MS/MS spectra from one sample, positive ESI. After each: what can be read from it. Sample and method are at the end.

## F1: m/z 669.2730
227.144 12.7 [C16H19O+]
299.132 8.9
337.107 58.7 [C20H17O5+]
338.110 9.3
353.100 50.4
354.099 7.7
549.229 9.3 [C26H38NaO11+]
609.245 25.2
610.253 9.1
669.275 100.0 [C30H46NaO15+ (precursor)]
Best ion formula, uncertain: C30H46NaO15+. A better scan would help confirm this. Retention time: 4.6 min.

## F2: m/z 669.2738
227.142 4.5 [C16H19O+]
337.104 12.5
353.096 7.4
354.103 4.9
429.192 5.7
489.211 9.2 [C24H34NaO9+]
549.232 10.9
609.255 15.7 [C30H41O13+]
610.261 6.6
669.273 100.0 [C30H46NaO15+ (precursor)]
Best ion formula, uncertain: C30H46NaO15+. A better scan would help confirm this. Retention time: 4.6 min.

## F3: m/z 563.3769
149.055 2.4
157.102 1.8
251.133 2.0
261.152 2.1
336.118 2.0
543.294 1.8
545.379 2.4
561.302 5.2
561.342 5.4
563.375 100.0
Ion formula C27H56NaO10+; adduct and structure open. This ion alone may not settle the call. Retention time: 4.6 min.

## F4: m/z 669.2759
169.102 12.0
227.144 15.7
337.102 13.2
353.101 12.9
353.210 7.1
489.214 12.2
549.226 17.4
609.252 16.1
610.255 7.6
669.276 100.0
Best ion formula, uncertain: C30H46NaO15+. A better scan would help confirm this. Retention time: 4.6 min.

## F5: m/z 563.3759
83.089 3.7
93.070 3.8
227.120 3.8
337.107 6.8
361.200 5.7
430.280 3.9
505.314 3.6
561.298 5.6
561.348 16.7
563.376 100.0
Ion formula C27H56NaO10+; adduct and structure open. This ion alone may not settle the call. Retention time: 4.6 min.

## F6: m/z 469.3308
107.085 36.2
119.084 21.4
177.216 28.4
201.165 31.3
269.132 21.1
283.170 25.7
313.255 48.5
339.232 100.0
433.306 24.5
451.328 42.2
Ion formula C30H45O4+; adduct and structure open. Retention time: 4.6 min.

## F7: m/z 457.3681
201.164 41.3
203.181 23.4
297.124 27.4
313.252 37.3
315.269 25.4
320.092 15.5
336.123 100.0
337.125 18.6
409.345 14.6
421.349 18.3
C30H49O3+; most likely C30H48O3 as [M+H]+. No structure assigned. Retention time: 4.7 min.

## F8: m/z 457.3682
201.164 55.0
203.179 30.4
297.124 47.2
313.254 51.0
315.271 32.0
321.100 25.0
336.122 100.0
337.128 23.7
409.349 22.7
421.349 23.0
C30H49O3+; most likely C30H48O3 as [M+H]+. No structure assigned. Retention time: 4.7 min.

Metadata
Source: Homo sapiens
MS platform: maXis
Material: feces
Dataset: Danone fermentation study
